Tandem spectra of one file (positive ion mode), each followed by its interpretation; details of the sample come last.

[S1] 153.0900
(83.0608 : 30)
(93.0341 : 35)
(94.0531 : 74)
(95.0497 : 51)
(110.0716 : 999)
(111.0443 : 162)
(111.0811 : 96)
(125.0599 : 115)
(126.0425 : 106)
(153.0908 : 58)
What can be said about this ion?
C9H13O2+; most likely C9H12O2 as [M+H]+. No structure assigned. Observed at 0.4 min.

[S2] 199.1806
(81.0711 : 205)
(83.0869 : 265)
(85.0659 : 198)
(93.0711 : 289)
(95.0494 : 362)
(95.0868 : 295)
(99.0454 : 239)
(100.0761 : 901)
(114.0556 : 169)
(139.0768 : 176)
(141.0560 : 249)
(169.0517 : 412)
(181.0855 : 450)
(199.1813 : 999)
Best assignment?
Ion formula probably C11H23N2O+. Another ion of the same compound would help confirm this. Observed at 0.4 min.

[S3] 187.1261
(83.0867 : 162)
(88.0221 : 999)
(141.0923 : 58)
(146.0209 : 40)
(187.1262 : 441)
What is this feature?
Tentatively 3-cyclohexyl-1,1-dimethylthiourea, CN(C)C(=S)NC1CCCCC1 (C9H18N2S, [M+H]+). (p = 0.65). Observed at 0.5 min.
Chance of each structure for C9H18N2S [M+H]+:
- 3-cyclohexyl-1,1-dimethylthiourea, CN(C)C(=S)NC1CCCCC1 0.65
- none of these 0.35
Peak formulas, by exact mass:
- 88.0221 C3H6NS+ loss of C6H13N
- 187.1262 precursor

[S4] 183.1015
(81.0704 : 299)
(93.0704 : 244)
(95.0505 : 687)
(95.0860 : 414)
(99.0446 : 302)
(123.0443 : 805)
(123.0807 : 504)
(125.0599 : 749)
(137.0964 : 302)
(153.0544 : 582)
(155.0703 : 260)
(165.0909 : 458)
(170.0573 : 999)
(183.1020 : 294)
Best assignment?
C10H15O3+; most likely C10H14O3 as [M+H]+. No structure assigned. (p = 0.85). Observed at 0.5 min.
Peak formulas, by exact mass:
- 81.0704 C6H9+
- 93.0704 C7H9+ loss of C3H6O3
- 95.0860 C7H11+ loss of C3H4O3
- 99.0446 C5H7O2+ loss of C5H8O
- 123.0443 C7H7O2+ loss of C3H8O
- 125.0599 C7H9O2+ loss of C3H6O
- 137.0964 C9H13O+ loss of CH2O2
- 153.0544 C8H9O3+ loss of C2H6
- 155.0703 C8H11O3+ loss of C2H4
- 165.0909 C10H13O2+ loss of H2O
- 183.1020 precursor

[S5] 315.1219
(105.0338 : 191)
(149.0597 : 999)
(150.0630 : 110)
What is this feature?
Likely Diethylene glycol dibenzoate, O=C(OCCOCCOC(=O)c1ccccc1)c1ccccc1 or a close isomer (C18H18O5, [M+H]+). (p = 0.89). Observed at 0.5 min.
Chance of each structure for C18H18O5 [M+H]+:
- Diethylene glycol dibenzoate, O=C(OCCOCCOC(=O)c1ccccc1)c1ccccc1 0.42
- none of these 0.58
Peak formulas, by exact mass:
- 105.0338 C7H5O+
- 149.0597 C9H9O2+

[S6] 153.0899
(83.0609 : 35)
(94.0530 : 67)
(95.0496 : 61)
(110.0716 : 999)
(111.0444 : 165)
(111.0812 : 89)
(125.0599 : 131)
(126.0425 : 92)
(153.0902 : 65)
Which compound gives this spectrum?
C9H13O2+; most likely C9H12O2 as [M+H]+. No structure assigned. Observed at 0.5 min.

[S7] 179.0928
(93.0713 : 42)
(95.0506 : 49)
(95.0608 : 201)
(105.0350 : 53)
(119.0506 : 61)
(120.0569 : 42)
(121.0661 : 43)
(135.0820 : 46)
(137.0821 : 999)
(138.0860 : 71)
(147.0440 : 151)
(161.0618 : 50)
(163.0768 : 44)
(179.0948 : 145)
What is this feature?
Ion formula probably C8H11N4O+. A better scan would help confirm this. (p = 0.78). Observed at 0.5 min.
Peak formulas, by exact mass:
- 95.0608 C5H7N2+ loss of C3H4N2O
- 137.0821 C6H9N4+ loss of C2H2O
- 179.0948 precursor

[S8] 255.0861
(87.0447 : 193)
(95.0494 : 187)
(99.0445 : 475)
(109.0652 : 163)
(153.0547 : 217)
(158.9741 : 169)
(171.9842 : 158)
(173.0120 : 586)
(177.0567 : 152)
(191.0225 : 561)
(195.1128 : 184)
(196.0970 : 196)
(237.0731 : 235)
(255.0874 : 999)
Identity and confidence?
Ion formula probably C12H15O6+. A better scan would help confirm this. Observed at 0.5 min.

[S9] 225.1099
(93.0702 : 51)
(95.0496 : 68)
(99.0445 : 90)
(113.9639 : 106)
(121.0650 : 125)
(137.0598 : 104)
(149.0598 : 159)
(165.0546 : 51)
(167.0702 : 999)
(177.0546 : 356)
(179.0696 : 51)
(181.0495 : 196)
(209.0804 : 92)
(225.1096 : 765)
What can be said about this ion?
Ion formula probably C10H18NaO4+. Observed at 0.6 min.

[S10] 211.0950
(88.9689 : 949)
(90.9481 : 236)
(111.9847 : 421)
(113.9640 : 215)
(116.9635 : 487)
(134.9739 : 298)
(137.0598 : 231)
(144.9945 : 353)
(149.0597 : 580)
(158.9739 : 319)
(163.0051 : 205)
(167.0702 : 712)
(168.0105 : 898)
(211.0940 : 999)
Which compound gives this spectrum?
Unknown. Observed at 0.6 min.

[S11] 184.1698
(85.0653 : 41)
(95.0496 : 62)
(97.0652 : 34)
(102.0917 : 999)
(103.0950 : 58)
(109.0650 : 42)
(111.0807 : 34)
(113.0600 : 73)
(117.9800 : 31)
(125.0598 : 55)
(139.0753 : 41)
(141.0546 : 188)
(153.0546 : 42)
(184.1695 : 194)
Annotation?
C11H22NO+; most likely C11H21NO as [M+H]+. No structure assigned. (p = 0.75). Observed at 0.6 min.
Peak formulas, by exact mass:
- 85.0653 C5H9O+ loss of C6H13N
- 95.0496 C6H7O+ loss of C5H15N
- 102.0917 C5H12NO+ loss of C6H10
- 184.1695 precursor

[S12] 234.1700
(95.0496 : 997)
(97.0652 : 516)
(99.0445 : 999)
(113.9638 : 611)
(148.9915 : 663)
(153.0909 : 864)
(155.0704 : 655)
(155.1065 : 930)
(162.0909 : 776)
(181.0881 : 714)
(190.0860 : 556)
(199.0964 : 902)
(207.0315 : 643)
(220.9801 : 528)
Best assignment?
C11H24NO4+; most likely C11H20O4 as [M+NH4]+. No structure assigned. Some main peaks are unassigned, so the spectrum may be mixed. Observed at 0.6 min.

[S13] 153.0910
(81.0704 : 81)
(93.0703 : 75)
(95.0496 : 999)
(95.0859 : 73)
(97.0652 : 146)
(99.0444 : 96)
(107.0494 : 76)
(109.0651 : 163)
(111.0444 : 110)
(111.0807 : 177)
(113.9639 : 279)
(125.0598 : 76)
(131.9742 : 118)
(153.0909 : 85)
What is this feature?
C9H13O2+; most likely C9H12O2 as [M+H]+. No structure assigned. (p = 0.70). Observed at 0.6 min.
Peak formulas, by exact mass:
- 81.0704 C6H9+ loss of C3H4O2
- 93.0703 C7H9+ loss of C2H4O2
- 95.0496 C6H7O+ loss of C3H6O
- 95.0859 C7H11+ loss of C2H2O2
- 97.0652 C6H9O+ loss of C3H4O
- 99.0444 C5H7O2+ loss of C4H6
- 107.0494 C7H7O+ loss of C2H6O
- 109.0651 C7H9O+ loss of C2H4O
- 111.0444 C6H7O2+ loss of C3H6
- 111.0807 C7H11O+ loss of C2H2O
- 125.0598 C7H9O2+ loss of C2H4

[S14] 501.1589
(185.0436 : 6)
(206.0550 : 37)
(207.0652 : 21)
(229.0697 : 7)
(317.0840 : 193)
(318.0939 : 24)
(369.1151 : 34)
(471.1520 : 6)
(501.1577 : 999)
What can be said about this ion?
[M+Na]+ of C20H30O13; a weak lead is COc1cc(OC)c(OC2OC(COC3OCC(O)(CO)C3O)C(O)C(O)C2O)c(OC)c1 or something close to it. Class: Organooxygen compounds. (p = 0.51). Observed at 0.6 min.
Peak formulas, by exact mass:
- 206.0550 C9H11NaO4+•
- 207.0652 C11H11O4+
- 317.0840 C11H18NaO9+
- 369.1151 C15H22NaO9+
- 501.1577 precursor

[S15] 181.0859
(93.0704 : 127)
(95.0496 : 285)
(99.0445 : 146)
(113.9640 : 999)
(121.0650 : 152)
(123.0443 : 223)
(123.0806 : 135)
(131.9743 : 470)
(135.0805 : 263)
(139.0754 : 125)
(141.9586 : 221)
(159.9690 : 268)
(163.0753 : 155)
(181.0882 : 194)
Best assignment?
Ion formula probably C10H13O3+. Observed at 0.6 min.

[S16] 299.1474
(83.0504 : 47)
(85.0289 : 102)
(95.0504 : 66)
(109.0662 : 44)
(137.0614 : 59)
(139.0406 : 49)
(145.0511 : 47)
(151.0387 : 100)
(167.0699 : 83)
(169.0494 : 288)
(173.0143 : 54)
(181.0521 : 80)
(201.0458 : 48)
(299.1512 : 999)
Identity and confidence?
Candidate ion formulas, none certain: C15H23O6+ (score 0.57, explains 33%). If right, neutral C15H22O6, [M+H]+. If C15H23O6+: fragment formulas: 169.0494 C8H9O4+, 167.0699 C9H11O3+, 151.0387 C8H7O3+, 85.0289 C4H5O2+. Observed at 0.6 min.

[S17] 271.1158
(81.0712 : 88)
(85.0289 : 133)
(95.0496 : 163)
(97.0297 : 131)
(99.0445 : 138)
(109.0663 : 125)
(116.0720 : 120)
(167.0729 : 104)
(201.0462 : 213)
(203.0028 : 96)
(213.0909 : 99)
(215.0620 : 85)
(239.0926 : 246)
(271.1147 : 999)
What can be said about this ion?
Fragments with one fitting formula: 99.0445 C5H7O2+, 95.0496 C6H7O+, 85.0289 C4H5O2+. Observed at 0.7 min.

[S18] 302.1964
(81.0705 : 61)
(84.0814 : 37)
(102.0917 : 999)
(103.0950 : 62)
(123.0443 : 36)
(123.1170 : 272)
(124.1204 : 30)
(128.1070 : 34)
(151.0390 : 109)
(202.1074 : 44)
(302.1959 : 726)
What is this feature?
Likely CC1(C)CC(OC(=O)CCC(=O)O)CC(C)(C)N1CCO (C15H27NO5, [M+H]+). (p = 0.71). Observed at 0.7 min.
Chance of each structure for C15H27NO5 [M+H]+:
- CC1(C)CC(OC(=O)CCC(=O)O)CC(C)(C)N1CCO 0.71
- none of these 0.29
Peak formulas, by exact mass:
- 81.0705 C6H9+
- 102.0917 C5H12NO+
- 123.1170 C9H15+
- 151.0390 C8H7O3+
- 202.1074 C9H16NO4+
- 302.1959 precursor

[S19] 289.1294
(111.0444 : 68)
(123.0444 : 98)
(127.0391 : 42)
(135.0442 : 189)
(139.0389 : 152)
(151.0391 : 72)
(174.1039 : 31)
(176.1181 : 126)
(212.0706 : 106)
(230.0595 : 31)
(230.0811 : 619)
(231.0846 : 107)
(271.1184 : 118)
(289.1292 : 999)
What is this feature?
C14H17N4O3+; most likely C14H16N4O3 as [M+H]+. No structure assigned. (p = 0.76). Observed at 0.7 min.
Peak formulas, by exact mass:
- 111.0444 C6H7O2+
- 123.0444 C7H7O2+
- 127.0391 C6H7O3+
- 135.0442 C8H7O2+
- 139.0389 C7H7O3+
- 151.0391 C8H7O3+
- 176.1181 C10H14N3+
- 212.0706 C13H10NO2+ loss of CH7N3O
- 230.0811 C13H12NO3+ loss of CH5N3
- 271.1184 C14H15N4O2+ loss of H2O
- 289.1292 precursor

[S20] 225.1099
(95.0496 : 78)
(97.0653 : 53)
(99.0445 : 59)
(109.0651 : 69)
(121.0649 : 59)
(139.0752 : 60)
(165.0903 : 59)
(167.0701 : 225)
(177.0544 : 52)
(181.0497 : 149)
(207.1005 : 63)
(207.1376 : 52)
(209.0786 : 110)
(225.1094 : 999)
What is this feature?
C10H18NaO4+; most likely C10H18O4 as [M+Na]+. No structure assigned. Observed at 0.7 min.

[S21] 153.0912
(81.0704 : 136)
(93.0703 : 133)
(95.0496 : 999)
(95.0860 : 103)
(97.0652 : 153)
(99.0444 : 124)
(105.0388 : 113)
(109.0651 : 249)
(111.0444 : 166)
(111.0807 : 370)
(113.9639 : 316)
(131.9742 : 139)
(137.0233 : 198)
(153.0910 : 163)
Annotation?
C9H13O2+; most likely C9H12O2 as [M+H]+. No structure assigned. (p = 0.70). Observed at 0.7 min.
Peak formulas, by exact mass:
- 81.0704 C6H9+ loss of C3H4O2
- 93.0703 C7H9+ loss of C2H4O2
- 95.0496 C6H7O+ loss of C3H6O
- 95.0860 C7H11+ loss of C2H2O2
- 97.0652 C6H9O+ loss of C3H4O
- 99.0444 C5H7O2+ loss of C4H6
- 109.0651 C7H9O+ loss of C2H4O
- 111.0444 C6H7O2+ loss of C3H6
- 111.0807 C7H11O+ loss of C2H2O

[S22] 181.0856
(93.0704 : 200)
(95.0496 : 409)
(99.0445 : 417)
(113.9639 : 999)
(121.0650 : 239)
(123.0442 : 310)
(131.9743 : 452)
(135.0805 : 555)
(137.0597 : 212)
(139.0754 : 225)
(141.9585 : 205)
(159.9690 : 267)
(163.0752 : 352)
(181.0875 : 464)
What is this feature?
Ion formula probably C10H13O3+. (p = 0.67). Observed at 0.7 min.
Peak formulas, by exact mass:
- 93.0704 C7H9+ loss of C3H4O3
- 95.0496 C6H7O+ loss of C4H6O2
- 99.0445 C5H7O2+ loss of C5H6O
- 121.0650 C8H9O+ loss of C2H4O2
- 123.0442 C7H7O2+ loss of C3H6O
- 137.0597 C8H9O2+ loss of C2H4O
- 139.0754 C8H11O2+ loss of C2H2O
- 163.0752 C10H11O2+ loss of H2O
- 181.0875 precursor

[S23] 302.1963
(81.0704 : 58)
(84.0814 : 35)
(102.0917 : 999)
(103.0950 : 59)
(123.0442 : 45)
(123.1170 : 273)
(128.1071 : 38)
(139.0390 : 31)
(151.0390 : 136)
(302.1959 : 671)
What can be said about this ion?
Likely CC1(C)CC(OC(=O)CCC(=O)O)CC(C)(C)N1CCO (C15H27NO5, [M+H]+). (p = 0.71). Observed at 0.8 min.
Chance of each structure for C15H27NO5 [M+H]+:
- CC1(C)CC(OC(=O)CCC(=O)O)CC(C)(C)N1CCO 0.71
- none of these 0.29
Peak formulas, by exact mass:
- 81.0704 C6H9+
- 102.0917 C5H12NO+
- 123.0442 C7H7O2+
- 123.1170 C9H15+
- 151.0390 C8H7O3+
- 302.1959 precursor

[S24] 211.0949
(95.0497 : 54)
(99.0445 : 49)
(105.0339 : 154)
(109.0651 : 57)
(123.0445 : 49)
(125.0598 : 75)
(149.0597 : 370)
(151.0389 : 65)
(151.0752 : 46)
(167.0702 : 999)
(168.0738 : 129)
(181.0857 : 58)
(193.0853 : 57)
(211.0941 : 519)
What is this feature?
Ion formula probably C9H16NaO4+. A better scan would help confirm this. Observed at 0.8 min.

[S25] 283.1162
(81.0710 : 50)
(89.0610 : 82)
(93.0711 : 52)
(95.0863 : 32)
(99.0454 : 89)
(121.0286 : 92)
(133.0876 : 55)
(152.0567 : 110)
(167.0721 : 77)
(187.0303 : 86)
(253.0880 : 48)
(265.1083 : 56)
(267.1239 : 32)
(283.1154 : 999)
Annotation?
Fragments with one fitting formula: 95.0863 C7H11+. Observed at 0.8 min.

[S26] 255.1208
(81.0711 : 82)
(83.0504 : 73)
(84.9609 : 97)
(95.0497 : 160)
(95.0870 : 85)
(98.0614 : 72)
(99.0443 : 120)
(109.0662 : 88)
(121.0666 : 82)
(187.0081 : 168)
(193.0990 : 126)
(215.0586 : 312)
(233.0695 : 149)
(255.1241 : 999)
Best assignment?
Fragments with one fitting formula: 99.0443 C5H7O2+. Observed at 0.8 min.

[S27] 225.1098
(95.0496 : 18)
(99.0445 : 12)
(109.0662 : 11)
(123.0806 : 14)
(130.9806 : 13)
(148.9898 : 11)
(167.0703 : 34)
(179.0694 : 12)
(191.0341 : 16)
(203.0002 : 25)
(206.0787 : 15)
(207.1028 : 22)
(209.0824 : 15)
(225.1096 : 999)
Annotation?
C10H18NaO4+; most likely C10H18O4 as [M+Na]+. No structure assigned. Observed at 0.8 min.

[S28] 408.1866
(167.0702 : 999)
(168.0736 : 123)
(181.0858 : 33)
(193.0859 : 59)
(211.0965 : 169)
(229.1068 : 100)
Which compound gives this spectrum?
[M+NH4]+ of C17H26O10; a weak lead is COc1cc(CC(O)CO)cc(OC)c1OC1OC(CO)C(O)C(O)C1O or something close to it. (p = 0.53). Observed at 0.8 min.
Chance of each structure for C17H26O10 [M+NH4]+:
- COc1cc(CC(O)CO)cc(OC)c1OC1OC(CO)C(O)C(O)C1O 0.53
- Todatriol glucoside, COc1cc(CC(O)COC2OC(CO)C(O)C(O)C2O)cc(O)c1OC 0.10
- COc1cc(CC(O)COC2OC(CO)C(O)C(O)C2O)cc(OC)c1O 0.06
- none of these 0.31
Peak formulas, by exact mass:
- 167.0702 C9H11O3+
- 193.0859 C11H13O3+
- 211.0965 C11H15O4+
- 229.1068 C11H17O5+

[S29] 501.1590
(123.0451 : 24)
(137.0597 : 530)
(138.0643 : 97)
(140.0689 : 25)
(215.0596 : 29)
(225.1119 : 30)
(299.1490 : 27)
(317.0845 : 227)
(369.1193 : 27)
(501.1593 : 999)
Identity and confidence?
[M+Na]+ of C20H30O13; a weak lead is Kelampayoside A, COc1cc(OC2OC(COC3OCC(O)(CO)C3O)C(O)C(O)C2O)cc(OC)c1OC or something close to it. (p = 0.60). Observed at 0.8 min.
Chance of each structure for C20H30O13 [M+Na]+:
- Kelampayoside A, COc1cc(OC2OC(COC3OCC(O)(CO)C3O)C(O)C(O)C2O)cc(OC)c1OC 0.10
- COc1cc(OC2OC(COC3OCC(O)C(O)C3O)C(O)C(O)C2O)cc(OC)c1OC 0.05
- none of these 0.85
Peak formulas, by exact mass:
- 123.0451 C7H7O2+
- 137.0597 C8H9O2+
- 225.1119 C12H17O4+
- 299.1490 C15H23O6+
- 317.0845 C11H18NaO9+
- 369.1193 C17H21O9+
- 501.1593 precursor

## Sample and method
Listed for the study as a whole: Homo sapiens, environmental samples
Mass spectrometer: Orbitrap (Q-Exactive)
Preparation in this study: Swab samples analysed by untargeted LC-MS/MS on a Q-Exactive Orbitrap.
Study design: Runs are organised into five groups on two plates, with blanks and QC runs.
Material: swab
